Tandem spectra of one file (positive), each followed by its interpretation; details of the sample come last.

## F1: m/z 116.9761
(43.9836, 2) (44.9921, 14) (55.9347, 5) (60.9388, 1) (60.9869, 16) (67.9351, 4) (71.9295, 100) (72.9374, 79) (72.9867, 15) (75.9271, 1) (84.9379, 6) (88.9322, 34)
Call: Reads as inorganic or metal-containing ion.

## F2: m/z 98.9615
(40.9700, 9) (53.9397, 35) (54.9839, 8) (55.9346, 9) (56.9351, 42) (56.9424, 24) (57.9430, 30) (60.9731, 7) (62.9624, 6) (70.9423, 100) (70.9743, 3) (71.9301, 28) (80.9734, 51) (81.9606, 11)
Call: Reads as inorganic or metal-containing ion.

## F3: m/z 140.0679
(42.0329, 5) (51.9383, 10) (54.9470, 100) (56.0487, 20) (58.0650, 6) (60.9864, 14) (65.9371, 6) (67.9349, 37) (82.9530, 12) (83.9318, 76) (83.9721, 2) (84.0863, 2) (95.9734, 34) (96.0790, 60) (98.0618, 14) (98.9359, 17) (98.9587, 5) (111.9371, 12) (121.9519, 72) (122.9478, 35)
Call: Neutral losses: CO2 to 96.0790. By mass alone: 58.0650 C3H8N+, 56.0487 C3H6N+.

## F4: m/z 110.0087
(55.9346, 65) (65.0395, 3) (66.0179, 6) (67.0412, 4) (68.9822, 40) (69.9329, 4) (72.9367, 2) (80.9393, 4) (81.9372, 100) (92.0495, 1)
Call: Reads as inorganic or metal-containing ion.

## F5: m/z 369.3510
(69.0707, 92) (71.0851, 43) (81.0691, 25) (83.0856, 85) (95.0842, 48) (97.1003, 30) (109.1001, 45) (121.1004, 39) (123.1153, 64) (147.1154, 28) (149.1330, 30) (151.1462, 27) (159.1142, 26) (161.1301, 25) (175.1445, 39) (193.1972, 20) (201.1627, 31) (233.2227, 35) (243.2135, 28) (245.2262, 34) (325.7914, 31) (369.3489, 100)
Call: Ion formula C27H45+; adduct and structure open.

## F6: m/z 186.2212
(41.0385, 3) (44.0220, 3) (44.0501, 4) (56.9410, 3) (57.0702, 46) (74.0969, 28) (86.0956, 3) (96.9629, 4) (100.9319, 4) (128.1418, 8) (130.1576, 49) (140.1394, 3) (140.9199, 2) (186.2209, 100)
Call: Neutral losses: C4H8 to 130.1576. Best ion formula, uncertain: C12H28N+. The call may need more than this one scan.

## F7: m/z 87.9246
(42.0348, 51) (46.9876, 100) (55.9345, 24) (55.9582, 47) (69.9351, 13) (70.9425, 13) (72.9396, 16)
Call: Reads as inorganic or metal-containing ion.

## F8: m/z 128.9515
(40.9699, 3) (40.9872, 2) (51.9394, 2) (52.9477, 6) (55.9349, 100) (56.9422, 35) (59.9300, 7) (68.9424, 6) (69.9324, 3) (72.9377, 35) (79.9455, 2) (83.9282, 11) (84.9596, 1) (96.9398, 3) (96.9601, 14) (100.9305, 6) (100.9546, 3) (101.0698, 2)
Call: Reads as inorganic or metal-containing ion.

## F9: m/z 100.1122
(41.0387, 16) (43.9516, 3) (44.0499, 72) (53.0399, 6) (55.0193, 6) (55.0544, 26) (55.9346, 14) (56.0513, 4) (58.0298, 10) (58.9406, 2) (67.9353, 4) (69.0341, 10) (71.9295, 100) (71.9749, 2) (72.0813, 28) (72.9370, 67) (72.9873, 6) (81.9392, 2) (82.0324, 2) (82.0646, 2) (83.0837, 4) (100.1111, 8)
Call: Neutral losses: C2H4 to 72.0813, C2H7N to 55.0544, C4H8 to 44.0499, C3H9N to 41.0387. C6H14N+; most likely C6H13N as [M+H]+. No structure assigned. Some main peaks are unassigned, so the spectrum may be mixed.

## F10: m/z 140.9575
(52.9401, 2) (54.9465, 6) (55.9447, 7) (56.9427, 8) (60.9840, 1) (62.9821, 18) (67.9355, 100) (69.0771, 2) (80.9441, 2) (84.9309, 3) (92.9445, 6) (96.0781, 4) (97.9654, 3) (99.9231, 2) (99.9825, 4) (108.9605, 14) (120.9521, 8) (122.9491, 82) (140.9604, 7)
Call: Reads as inorganic or metal-containing ion.

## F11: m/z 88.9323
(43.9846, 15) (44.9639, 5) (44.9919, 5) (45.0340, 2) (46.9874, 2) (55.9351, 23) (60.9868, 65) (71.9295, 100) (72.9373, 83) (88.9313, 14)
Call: Reads as inorganic or metal-containing ion.

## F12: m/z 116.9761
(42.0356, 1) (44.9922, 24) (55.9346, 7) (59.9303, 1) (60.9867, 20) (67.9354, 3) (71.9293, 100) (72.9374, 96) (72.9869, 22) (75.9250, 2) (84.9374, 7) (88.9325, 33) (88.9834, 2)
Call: Reads as inorganic or metal-containing ion.

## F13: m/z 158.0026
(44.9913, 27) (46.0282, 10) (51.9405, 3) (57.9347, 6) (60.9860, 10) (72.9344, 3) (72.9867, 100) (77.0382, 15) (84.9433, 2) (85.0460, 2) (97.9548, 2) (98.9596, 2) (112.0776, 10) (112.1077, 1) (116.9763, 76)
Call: Reads as inorganic or metal-containing ion.

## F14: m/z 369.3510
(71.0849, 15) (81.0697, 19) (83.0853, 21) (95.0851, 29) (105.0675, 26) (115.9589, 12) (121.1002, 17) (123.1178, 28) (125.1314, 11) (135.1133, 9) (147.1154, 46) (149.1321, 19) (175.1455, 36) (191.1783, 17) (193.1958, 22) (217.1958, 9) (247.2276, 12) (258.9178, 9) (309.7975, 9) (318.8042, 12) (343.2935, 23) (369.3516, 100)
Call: Main product ions: 193.1958 C14H25+, 149.1321 C11H17+, 121.1002 C9H13+, 95.0851 C7H11+, 83.0853 C6H11+, 81.0697 C6H9+. Ion formula C27H45+; adduct and structure open.

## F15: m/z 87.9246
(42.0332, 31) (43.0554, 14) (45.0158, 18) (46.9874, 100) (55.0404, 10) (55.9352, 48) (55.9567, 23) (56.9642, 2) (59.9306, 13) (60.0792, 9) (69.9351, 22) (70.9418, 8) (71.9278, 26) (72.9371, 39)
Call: Reads as inorganic or metal-containing ion.

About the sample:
Organism: Homo sapiens
Acquired on: 6545 Q-TOF LC/MS
Dataset: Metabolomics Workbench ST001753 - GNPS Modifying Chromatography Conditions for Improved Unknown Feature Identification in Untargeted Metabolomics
Tags: GNPS
